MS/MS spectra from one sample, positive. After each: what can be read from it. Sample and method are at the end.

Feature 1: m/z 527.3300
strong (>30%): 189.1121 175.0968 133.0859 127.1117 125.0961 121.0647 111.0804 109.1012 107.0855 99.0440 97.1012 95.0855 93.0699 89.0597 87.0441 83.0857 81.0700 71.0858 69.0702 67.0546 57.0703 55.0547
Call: Low-mass fragments fit 109.1012 C8H13+, 107.0855 C8H11+, 97.1012 C7H13+, 95.0855 C7H11+, 93.0699 C7H9+, 89.0597 C4H9O2+, 87.0441 C4H7O2+, 83.0857 C6H11+, 81.0700 C6H9+, 71.0858 C5H11+, 69.0702 C5H9+, 67.0546 C5H7+, 57.0703 C4H9+, 55.0547 C4H7+. Commonly read as 89.0597 (polyethylene glycol unit), though other structures fit. No confident formula. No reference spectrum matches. Observed at 253 s.

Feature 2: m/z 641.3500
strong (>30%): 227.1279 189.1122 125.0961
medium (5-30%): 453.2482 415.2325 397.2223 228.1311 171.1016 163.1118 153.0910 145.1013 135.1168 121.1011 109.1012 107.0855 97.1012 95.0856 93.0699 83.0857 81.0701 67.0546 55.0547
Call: Tentative composition C31H54NaO12+. This ion alone may not settle the call. (p = 0.80). Observed at 230 s.
Fragment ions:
- 397.2223 C21H33O7+
- 227.1279 C12H19O4+
- 189.1122 C9H17O4+
- 171.1016 C9H15O3+
- 163.1118 C11H15O+
- 153.0910 C9H13O2+
- 145.1013 C11H13+
- 135.1168 C10H15+
- 109.1012 C8H13+
- 107.0855 C8H11+
- 97.1012 C7H13+
- 95.0856 C7H11+
- 93.0699 C7H9+
- 83.0857 C6H11+
- 81.0701 C6H9+
- 67.0546 C5H7+
- 55.0547 C4H7+

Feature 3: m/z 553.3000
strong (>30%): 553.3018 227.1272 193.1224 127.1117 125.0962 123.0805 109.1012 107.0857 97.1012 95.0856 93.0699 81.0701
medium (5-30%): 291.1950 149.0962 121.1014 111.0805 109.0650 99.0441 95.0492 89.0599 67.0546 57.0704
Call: Ranked ion formulas (unconfirmed): C29H45O10+ (100% of fragment height). If C29H45O10+: peaks explained: 291.1950 C18H27O3+, 227.1272 C12H19O4+, 193.1224 C12H17O2+, 127.1117 C8H15O+, 111.0805 C7H11O+, 109.1012 C8H13+, 109.0650 C7H9O+, 107.0857 C8H11+, 99.0441 C5H7O2+, 97.1012 C7H13+, 95.0856 C7H11+, 95.0492 C6H7O+, 93.0699 C7H9+, 89.0599 C4H9O2+, 81.0701 C6H9+, 67.0546 C5H7+, 57.0704 C4H9+. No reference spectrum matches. Observed at 247 s.

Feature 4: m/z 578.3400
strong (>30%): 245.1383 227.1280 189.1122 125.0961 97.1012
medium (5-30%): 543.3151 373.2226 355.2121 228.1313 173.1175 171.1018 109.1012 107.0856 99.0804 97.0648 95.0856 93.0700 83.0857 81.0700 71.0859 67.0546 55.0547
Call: Low-mass fragments fit 173.1175 C9H17O3+, 109.1012 C8H13+, 107.0856 C8H11+, 97.1012 C7H13+, 95.0856 C7H11+, 93.0700 C7H9+, 83.0857 C6H11+, 81.0700 C6H9+, 71.0859 C5H11+, 67.0546 C5H7+, 55.0547 C4H7+. No confident formula. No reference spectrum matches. Observed at 227 s.

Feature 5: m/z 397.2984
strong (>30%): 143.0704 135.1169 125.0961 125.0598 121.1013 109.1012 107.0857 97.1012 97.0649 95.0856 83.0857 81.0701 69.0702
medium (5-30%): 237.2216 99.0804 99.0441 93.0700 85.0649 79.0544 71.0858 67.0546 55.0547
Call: Low-mass fragments fit 135.1169 C10H15+, 109.1012 C8H13+, 107.0857 C8H11+, 97.1012 C7H13+, 95.0856 C7H11+, 93.0700 C7H9+, 83.0857 C6H11+, 81.0701 C6H9+, 79.0544 C6H7+, 71.0858 C5H11+, 69.0702 C5H9+, 67.0546 C5H7+, 55.0547 C4H7+. No confident formula. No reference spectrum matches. Observed at 249 s.

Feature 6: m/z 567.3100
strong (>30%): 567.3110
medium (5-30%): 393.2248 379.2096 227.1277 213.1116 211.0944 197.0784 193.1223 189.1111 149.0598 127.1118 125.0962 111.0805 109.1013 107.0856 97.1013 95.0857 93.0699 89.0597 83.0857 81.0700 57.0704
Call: Tentative composition C28H48NaO10+. Observed at 252 s.
Fragment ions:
- 567.3110 precursor
- 227.1277 C12H19O4+
- 213.1116 C11H17O4+
- 211.0944 C9H16NaO4+
- 197.0784 C8H14NaO4+
- 193.1223 C12H17O2+
- 189.1111 C9H17O4+
- 149.0598 C9H9O2+
- 127.1118 C8H15O+
- 111.0805 C7H11O+
- 109.1013 C8H13+
- 107.0856 C8H11+
- 97.1013 C7H13+
- 95.0857 C7H11+
- 93.0699 C7H9+
- 89.0597 C4H9O2+
- 83.0857 C6H11+
- 81.0700 C6H9+
- 57.0704 C4H9+

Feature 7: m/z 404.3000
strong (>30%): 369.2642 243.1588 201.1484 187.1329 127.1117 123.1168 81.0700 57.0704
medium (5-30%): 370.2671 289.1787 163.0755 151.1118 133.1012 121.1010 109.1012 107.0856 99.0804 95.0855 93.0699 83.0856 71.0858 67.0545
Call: Tentative composition C21H42NO6+. Observed at 253 s.
Fragment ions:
- 369.2642 C21H37O5+ (loss of H2O + NH3)
- 243.1588 C13H23O4+
- 201.1484 C11H21O3+
- 187.1329 C10H19O3+
- 163.0755 C10H11O2+
- 151.1118 C10H15O+
- 127.1117 C8H15O+
- 123.1168 C9H15+
- 109.1012 C8H13+
- 107.0856 C8H11+
- 99.0804 C6H11O+
- 95.0855 C7H11+
- 93.0699 C7H9+
- 83.0856 C6H11+
- 81.0700 C6H9+
- 71.0858 C5H11+
- 67.0545 C5H7+
- 57.0704 C4H9+

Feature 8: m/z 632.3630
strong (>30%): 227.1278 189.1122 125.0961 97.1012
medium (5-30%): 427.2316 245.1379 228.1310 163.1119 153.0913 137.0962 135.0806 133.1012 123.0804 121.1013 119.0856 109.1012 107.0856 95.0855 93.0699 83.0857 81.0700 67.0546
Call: Low-mass fragments fit 119.0856 C9H11+, 109.1012 C8H13+, 107.0856 C8H11+, 97.1012 C7H13+, 95.0855 C7H11+, 93.0699 C7H9+, 83.0857 C6H11+, 81.0700 C6H9+, 67.0546 C5H7+. Ranked ion formulas (unconfirmed): C31H54NO12+ (96% of fragment height). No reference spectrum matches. Observed at 235 s.

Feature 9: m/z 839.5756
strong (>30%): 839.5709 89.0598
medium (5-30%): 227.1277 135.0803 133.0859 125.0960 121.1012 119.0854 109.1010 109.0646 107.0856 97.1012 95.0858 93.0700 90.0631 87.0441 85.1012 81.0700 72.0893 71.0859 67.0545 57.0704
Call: Low-mass fragments fit 119.0854 C9H11+, 109.1010 C8H13+, 107.0856 C8H11+, 97.1012 C7H13+, 95.0858 C7H11+, 93.0700 C7H9+, 89.0598 C4H9O2+, 87.0441 C4H7O2+, 85.1012 C6H13+, 81.0700 C6H9+, 71.0859 C5H11+, 67.0545 C5H7+, 57.0704 C4H9+. Commonly read as 89.0598 (polyethylene glycol unit), though other structures fit. No confident formula. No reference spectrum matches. Observed at 269 s.

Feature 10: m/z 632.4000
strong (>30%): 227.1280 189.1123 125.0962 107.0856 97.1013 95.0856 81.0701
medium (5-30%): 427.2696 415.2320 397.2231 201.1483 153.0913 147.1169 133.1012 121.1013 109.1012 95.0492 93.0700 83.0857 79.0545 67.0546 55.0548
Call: Tentative composition C32H58NO11+. Observed at 240 s.
Fragment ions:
- 427.2696 C23H39O7+
- 415.2320 C21H35O8+
- 397.2231 C21H33O7+
- 227.1280 C12H19O4+
- 201.1483 C11H21O3+
- 189.1123 C9H17O4+
- 153.0913 C9H13O2+
- 147.1169 C11H15+
- 109.1012 C8H13+
- 107.0856 C8H11+
- 97.1013 C7H13+
- 95.0856 C7H11+
- 95.0492 C6H7O+
- 93.0700 C7H9+
- 83.0857 C6H11+
- 81.0701 C6H9+
- 79.0545 C6H7+
- 67.0546 C5H7+
- 55.0548 C4H7+

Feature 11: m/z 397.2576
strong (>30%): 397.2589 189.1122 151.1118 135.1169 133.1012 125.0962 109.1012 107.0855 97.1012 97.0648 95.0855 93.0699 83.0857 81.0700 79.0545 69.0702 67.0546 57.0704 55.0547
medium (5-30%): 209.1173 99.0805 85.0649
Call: Tentative composition C22H37O6+. (p = 0.64). Observed at 240 s.
Fragment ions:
- 397.2589 precursor
- 209.1173 C12H17O3+
- 189.1122 C9H17O4+
- 151.1118 C10H15O+
- 135.1169 C10H15+
- 109.1012 C8H13+
- 107.0855 C8H11+
- 99.0805 C6H11O+
- 97.1012 C7H13+
- 97.0648 C6H9O+
- 95.0855 C7H11+
- 93.0699 C7H9+
- 85.0649 C5H9O+
- 83.0857 C6H11+
- 81.0700 C6H9+
- 79.0545 C6H7+
- 69.0702 C5H9+
- 67.0546 C5H7+
- 57.0704 C4H9+
- 55.0547 C4H7+

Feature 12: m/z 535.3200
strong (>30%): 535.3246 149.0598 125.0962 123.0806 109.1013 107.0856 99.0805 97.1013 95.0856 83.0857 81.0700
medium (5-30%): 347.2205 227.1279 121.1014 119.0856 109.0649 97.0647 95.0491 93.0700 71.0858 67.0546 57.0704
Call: Low-mass fragments fit 119.0856 C9H11+, 109.1013 C8H13+, 107.0856 C8H11+, 97.1013 C7H13+, 95.0856 C7H11+, 93.0700 C7H9+, 83.0857 C6H11+, 81.0700 C6H9+, 71.0858 C5H11+, 67.0546 C5H7+, 57.0704 C4H9+. Ranked ion formulas (unconfirmed): C30H48O6P+ (100% of fragment height). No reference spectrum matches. Observed at 243 s.

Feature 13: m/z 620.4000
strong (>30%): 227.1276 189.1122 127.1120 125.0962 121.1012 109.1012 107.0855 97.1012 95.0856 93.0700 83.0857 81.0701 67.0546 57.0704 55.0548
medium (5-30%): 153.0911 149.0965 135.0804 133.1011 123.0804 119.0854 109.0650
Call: Low-mass fragments fit 127.1120 C8H15O+, 119.0854 C9H11+, 109.1012 C8H13+, 109.0650 C7H9O+, 107.0855 C8H11+, 97.1012 C7H13+, 95.0856 C7H11+, 93.0700 C7H9+, 83.0857 C6H11+, 81.0701 C6H9+, 67.0546 C5H7+, 57.0704 C4H9+, 55.0548 C4H7+. Ranked ion formulas (unconfirmed): C31H58NO11+ (100% of fragment height). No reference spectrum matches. Observed at 247 s.

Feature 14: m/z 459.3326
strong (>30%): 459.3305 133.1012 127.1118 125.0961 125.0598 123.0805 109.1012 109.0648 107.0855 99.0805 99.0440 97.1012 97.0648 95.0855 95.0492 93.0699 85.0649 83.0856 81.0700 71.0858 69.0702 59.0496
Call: Low-mass fragments fit 109.1012 C8H13+, 107.0855 C8H11+, 97.1012 C7H13+, 95.0855 C7H11+, 93.0699 C7H9+, 83.0856 C6H11+, 81.0700 C6H9+, 71.0858 C5H11+, 69.0702 C5H9+, 59.0496 C3H7O+. Ranked ion formulas (unconfirmed): C25H47O7+ (100% of fragment height). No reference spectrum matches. Observed at 238 s.

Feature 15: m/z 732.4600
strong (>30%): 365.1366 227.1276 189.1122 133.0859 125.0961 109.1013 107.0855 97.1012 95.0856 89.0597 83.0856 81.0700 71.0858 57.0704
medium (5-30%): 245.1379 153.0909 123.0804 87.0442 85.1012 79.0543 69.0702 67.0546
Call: Low-mass fragments fit 109.1013 C8H13+, 107.0855 C8H11+, 97.1012 C7H13+, 95.0856 C7H11+, 89.0597 C4H9O2+, 87.0442 C4H7O2+, 85.1012 C6H13+, 83.0856 C6H11+, 81.0700 C6H9+, 79.0543 C6H7+, 71.0858 C5H11+, 69.0702 C5H9+, 67.0546 C5H7+, 57.0704 C4H9+. Commonly read as 89.0597 (polyethylene glycol unit), though other structures fit. No confident formula. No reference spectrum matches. Observed at 254 s.

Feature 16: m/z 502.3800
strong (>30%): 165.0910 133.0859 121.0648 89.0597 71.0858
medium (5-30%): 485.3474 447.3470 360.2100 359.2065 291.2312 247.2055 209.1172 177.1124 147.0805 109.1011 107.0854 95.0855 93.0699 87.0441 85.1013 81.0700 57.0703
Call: Low-mass fragments fit 109.1011 C8H13+, 107.0854 C8H11+, 95.0855 C7H11+, 93.0699 C7H9+, 89.0597 C4H9O2+, 87.0441 C4H7O2+, 85.1013 C6H13+, 81.0700 C6H9+, 71.0858 C5H11+, 57.0703 C4H9+. Commonly read as 89.0597 (polyethylene glycol unit), though other structures fit. No confident formula. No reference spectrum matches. Observed at 268 s.

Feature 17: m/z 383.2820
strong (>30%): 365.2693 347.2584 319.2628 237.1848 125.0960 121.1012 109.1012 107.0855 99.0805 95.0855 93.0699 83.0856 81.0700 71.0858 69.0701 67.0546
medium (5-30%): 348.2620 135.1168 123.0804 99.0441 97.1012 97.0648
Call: Tentative composition C22H39O5+. (p = 0.78). Observed at 247 s.
Fragment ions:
- 365.2693 C22H37O4+ (loss of H2O)
- 347.2584 C22H35O3+ (loss of 2 H2O)
- 319.2628 C21H35O2+ (loss of CH2O2 + H2O)
- 237.1848 C15H25O2+
- 135.1168 C10H15+
- 109.1012 C8H13+
- 107.0855 C8H11+
- 99.0805 C6H11O+
- 99.0441 C5H7O2+
- 97.1012 C7H13+
- 97.0648 C6H9O+
- 95.0855 C7H11+
- 93.0699 C7H9+
- 83.0856 C6H11+
- 81.0700 C6H9+
- 71.0858 C5H11+
- 69.0701 C5H9+
- 67.0546 C5H7+

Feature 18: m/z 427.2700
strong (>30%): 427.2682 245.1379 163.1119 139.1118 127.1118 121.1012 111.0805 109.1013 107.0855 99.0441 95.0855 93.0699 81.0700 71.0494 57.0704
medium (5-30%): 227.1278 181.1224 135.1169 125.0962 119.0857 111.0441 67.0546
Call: Tentative composition C23H39O7+. This ion alone may not settle the call. (p = 0.73). Observed at 229 s.
Fragment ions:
- 427.2682 precursor
- 245.1379 C12H21O5+
- 227.1278 C12H19O4+
- 181.1224 C11H17O2+
- 163.1119 C11H15O+
- 139.1118 C9H15O+
- 135.1169 C10H15+
- 127.1118 C8H15O+
- 119.0857 C9H11+
- 111.0805 C7H11O+
- 111.0441 C6H7O2+
- 109.1013 C8H13+
- 107.0855 C8H11+
- 99.0441 C5H7O2+
- 95.0855 C7H11+
- 93.0699 C7H9+
- 81.0700 C6H9+
- 71.0494 C4H7O+
- 67.0546 C5H7+
- 57.0704 C4H9+

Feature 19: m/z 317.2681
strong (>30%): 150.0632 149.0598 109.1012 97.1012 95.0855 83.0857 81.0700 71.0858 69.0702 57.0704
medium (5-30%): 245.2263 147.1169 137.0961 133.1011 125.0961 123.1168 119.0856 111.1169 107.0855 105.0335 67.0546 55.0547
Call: Ion C18H37O4+, likely [M+H]+ of C18H36O4; structure open. (p = 0.94). Observed at 233 s.
Fragment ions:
- 245.2263 C18H29+ (loss of H8O4)
- 147.1169 C11H15+
- 137.0961 C9H13O+
- 123.1168 C9H15+
- 119.0856 C9H11+
- 111.1169 C8H15+
- 109.1012 C8H13+
- 107.0855 C8H11+
- 97.1012 C7H13+
- 95.0855 C7H11+
- 83.0857 C6H11+
- 81.0700 C6H9+
- 71.0858 C5H11+
- 69.0702 C5H9+
- 67.0546 C5H7+
- 57.0704 C4H9+
- 55.0547 C4H7+

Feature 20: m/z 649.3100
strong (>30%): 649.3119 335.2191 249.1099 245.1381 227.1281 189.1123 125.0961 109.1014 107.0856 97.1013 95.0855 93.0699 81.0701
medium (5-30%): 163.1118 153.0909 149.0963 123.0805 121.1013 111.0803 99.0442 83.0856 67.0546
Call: Low-mass fragments fit 109.1014 C8H13+, 107.0856 C8H11+, 97.1013 C7H13+, 95.0855 C7H11+, 93.0699 C7H9+, 83.0856 C6H11+, 81.0701 C6H9+, 67.0546 C5H7+. No confident formula. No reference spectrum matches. Observed at 224 s.

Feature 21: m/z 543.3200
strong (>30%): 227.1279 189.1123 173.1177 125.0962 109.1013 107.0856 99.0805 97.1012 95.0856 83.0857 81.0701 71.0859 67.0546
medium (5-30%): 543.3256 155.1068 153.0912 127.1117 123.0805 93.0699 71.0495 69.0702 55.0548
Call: Low-mass fragments fit 173.1177 C9H17O3+, 109.1013 C8H13+, 107.0856 C8H11+, 97.1012 C7H13+, 95.0856 C7H11+, 93.0699 C7H9+, 83.0857 C6H11+, 81.0701 C6H9+, 71.0859 C5H11+, 71.0495 C4H7O+, 69.0702 C5H9+, 67.0546 C5H7+, 55.0548 C4H7+. No confident formula. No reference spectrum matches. Observed at 228 s.

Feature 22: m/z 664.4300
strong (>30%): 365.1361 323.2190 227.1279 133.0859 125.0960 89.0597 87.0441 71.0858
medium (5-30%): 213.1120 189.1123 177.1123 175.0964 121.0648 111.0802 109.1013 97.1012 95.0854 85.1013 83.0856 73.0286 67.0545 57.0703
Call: Low-mass fragments fit 109.1013 C8H13+, 97.1012 C7H13+, 95.0854 C7H11+, 89.0597 C4H9O2+, 87.0441 C4H7O2+, 85.1013 C6H13+, 83.0856 C6H11+, 73.0286 C3H5O2+, 71.0858 C5H11+, 67.0545 C5H7+, 57.0703 C4H9+. Commonly read as 89.0597 (polyethylene glycol unit), though other structures fit. No confident formula. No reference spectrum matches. Observed at 253 s.

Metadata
Sample origin: Homo sapiens
MS platform: Q Exactive
Time: day 1
Extract: ethanol-water (9:1)
Material: oral cavity swab
Method: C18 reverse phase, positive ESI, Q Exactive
Tags: SEED, untargeted metabolomics, fecal
